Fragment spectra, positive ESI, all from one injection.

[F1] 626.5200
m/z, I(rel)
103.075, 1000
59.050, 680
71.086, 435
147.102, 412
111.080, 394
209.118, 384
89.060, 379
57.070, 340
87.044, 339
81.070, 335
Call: Ion C33H72NO9+, likely [M+NH4]+ of C33H68O9; structure open. Likely class: Organooxygen compounds. A better scan would help confirm this. Estimated probability 0.83. Eluted at 6.1 min.
Possible structures for C33H68O9 [M+NH4]+ (probability): CCCCCCCCCCCCCCCCCOCCOCCOCCOCCOCCOCCOCCOCCO 15%; CCCCCCCCCCCCCCCOCC(C)OCC(C)OCCOCCOCCOCCOCCOCCO 8%; CCCCCCCCCCCCOCC(C)OCC(C)OCC(C)OCC(C)OCC(C)OCCOCCOCCO 5%; none of these 72%
Peak formulas, by exact mass: m/z 57.070 C4H9+; m/z 59.050 C3H7O+; m/z 71.086 C5H11+; m/z 81.070 C6H9+; m/z 87.044 C4H7O2+; m/z 103.075 C5H11O2+; m/z 111.080 C7H11O+; m/z 147.102 C7H15O3+; m/z 209.118 C12H17O3+

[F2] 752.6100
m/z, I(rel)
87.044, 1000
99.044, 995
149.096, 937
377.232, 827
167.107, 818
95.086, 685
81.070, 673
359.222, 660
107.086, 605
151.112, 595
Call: Fragments with one fitting formula: 107.086 C8H11+, 95.086 C7H11+, 87.044 C4H7O2+, 81.070 C6H9+. Eluted at 6.1 min.

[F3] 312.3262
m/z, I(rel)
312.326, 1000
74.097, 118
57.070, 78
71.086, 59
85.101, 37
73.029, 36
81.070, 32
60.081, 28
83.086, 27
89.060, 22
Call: Ion C20H42NO+, likely [M+H]+ of C20H41NO; structure open. Estimated probability 0.74. Eluted at 6.1 min.
Peak formulas, by exact mass: m/z 57.070 C4H9+; m/z 60.081 C3H10N+; m/z 71.086 C5H11+; m/z 74.097 C4H12N+; m/z 81.070 C6H9+; m/z 83.086 C6H11+; m/z 85.101 C6H13+; m/z 312.326 C20H42NO+ (precursor)

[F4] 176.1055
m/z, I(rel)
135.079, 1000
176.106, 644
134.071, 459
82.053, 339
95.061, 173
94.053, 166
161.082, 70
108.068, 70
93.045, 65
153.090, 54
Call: Unassigned. Eluted at 6.1 min.

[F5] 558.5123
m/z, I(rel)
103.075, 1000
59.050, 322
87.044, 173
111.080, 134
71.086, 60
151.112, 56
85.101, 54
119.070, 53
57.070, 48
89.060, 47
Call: Fragments with one fitting formula: 119.070 C5H11O3+, 87.044 C4H7O2+, 85.101 C6H13+, 71.086 C5H11+, 59.050 C3H7O+. Tentative formulas, best first: C33H68NO5+ (97% of fragment height). Eluted at 6.1 min.

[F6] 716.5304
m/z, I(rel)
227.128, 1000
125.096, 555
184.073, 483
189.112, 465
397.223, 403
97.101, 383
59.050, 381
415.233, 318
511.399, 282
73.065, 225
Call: Fragments with one fitting formula: 97.101 C7H13+, 73.065 C4H9O+, 59.050 C3H7O+. Eluted at 6.1 min.

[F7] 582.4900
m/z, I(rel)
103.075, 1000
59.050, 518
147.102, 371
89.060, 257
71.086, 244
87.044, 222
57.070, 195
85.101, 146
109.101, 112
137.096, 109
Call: Ion C31H68NO8+, likely [M+NH4]+ of C31H64O8; structure open. A better scan would help confirm this. Estimated probability 0.72. Eluted at 6.1 min.
Possible structures for C31H64O8 [M+NH4]+ (probability): CCCCCCCCCCOCC(C)OCC(C)OCC(C)OCC(C)OCC(C)OCC(C)OCC(C)O (in silico) 8%; CCCCCCCCCCCCOCC(C)OCC(C)OCC(C)OCC(C)OCC(C)OCCOCCO 4%; CCCCCCCCCCCCCOCC(C)OCC(C)OCC(C)OCC(C)OCCOCCOCCO 3%; none of these 85%
Peak formulas, by exact mass: m/z 57.070 C4H9+; m/z 59.050 C3H7O+; m/z 71.086 C5H11+; m/z 85.101 C6H13+; m/z 87.044 C4H7O2+; m/z 103.075 C5H11O2+; m/z 109.101 C8H13+; m/z 137.096 C9H13O+; m/z 147.102 C7H15O3+

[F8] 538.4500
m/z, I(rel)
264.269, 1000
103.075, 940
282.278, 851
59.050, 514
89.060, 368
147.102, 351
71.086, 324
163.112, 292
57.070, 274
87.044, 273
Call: Tentative composition C32H60NO5+. A better scan would help confirm this. Estimated probability 0.55. Eluted at 6.1 min.
Peak formulas, by exact mass: m/z 57.070 C4H9+; m/z 59.050 C3H7O+; m/z 71.086 C5H11+; m/z 87.044 C4H7O2+; m/z 103.075 C5H11O2+; m/z 147.102 C7H15O3+; m/z 163.112 C11H15O+; m/z 264.269 C18H34N+; m/z 282.278 C18H36NO+

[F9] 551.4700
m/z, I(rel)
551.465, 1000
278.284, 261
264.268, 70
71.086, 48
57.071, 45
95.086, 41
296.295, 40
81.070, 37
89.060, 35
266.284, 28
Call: Fragments with one fitting formula: 95.086 C7H11+, 89.060 C4H9O2+, 81.070 C6H9+, 71.086 C5H11+, 57.071 C4H9+. Tentative formulas, best first: C33H64N2O2P+ (96% of fragment height). Eluted at 6.1 min.

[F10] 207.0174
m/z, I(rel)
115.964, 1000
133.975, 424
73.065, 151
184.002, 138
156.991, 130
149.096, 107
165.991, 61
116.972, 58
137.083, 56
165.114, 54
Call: Likely inorganic or metal-containing ion. A better scan would help confirm this. Estimated probability 0.78. Eluted at 6.2 min.

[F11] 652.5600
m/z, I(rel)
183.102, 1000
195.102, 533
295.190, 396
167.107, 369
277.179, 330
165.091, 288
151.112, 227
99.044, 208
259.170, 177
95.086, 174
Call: Fragments with one fitting formula: 95.086 C7H11+. Tentative formulas, best first: C38H74N3O5+ (100% of fragment height). Eluted at 6.2 min.

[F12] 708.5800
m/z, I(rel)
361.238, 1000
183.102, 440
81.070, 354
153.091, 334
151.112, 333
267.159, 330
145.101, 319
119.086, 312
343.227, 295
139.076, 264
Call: Fragments with one fitting formula: 151.112 C10H15O+, 145.101 C11H13+, 119.086 C9H11+, 81.070 C6H9+. Tentative formulas, best first: C42H78NO7+ (95% of fragment height). Eluted at 6.2 min.

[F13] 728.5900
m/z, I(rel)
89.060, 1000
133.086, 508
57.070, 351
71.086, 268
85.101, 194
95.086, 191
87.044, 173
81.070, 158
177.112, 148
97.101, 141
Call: Ion C38H82NO11+, likely [M+NH4]+ of C38H78O11; structure open. A better scan would help confirm this. Estimated probability 0.71. Eluted at 6.2 min.
Possible structures for C38H78O11 [M+NH4]+ (probability): CCCCCCCCCCCCCOCC(C)OCC(C)OCC(C)OCC(C)OCC(C)OCCOCCOCCOCCOCCO 17%; CCCCCCCCCCCCOCC(C)OCC(C)OCC(C)OCC(C)OCC(C)OCC(C)OCCOCCOCCOCCO 6%; CCCCCCCCCCCCCCOCC(C)OCC(C)OCC(C)OCC(C)OCCOCCOCCOCCOCCOCCO 3%; none of these 74%
Peak formulas, by exact mass: m/z 57.070 C4H9+; m/z 71.086 C5H11+; m/z 81.070 C6H9+; m/z 85.101 C6H13+; m/z 87.044 C4H7O2+; m/z 95.086 C7H11+; m/z 97.101 C7H13+

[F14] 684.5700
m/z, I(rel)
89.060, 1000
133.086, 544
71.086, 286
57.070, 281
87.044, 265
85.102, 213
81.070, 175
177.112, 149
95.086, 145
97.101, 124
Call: Fragments with one fitting formula: 97.101 C7H13+, 95.086 C7H11+, 89.060 C4H9O2+, 87.044 C4H7O2+, 85.102 C6H13+, 81.070 C6H9+, 71.086 C5H11+, 57.070 C4H9+. Eluted at 6.2 min.

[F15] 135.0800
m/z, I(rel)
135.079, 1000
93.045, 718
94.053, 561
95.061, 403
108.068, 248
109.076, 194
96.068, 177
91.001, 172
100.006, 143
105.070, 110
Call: Losses from the precursor: HCN to 108.068, CH2O to 105.070. Fragments with one fitting formula: 105.070 C8H9+, 95.061 C5H7N2+, 93.045 C5H5N2+. Eluted at 6.2 min.

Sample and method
Species: Homo sapiens
Instrument: Q Exactive
Study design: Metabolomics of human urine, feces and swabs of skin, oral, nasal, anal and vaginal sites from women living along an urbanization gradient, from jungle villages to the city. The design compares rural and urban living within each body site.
Method: C18 positive ESI, Q Exactive
Extract: ethanol-water (9:1)
Material: vagina
Clinical group: healthy
Study: Amerindians UrbanizationGradient
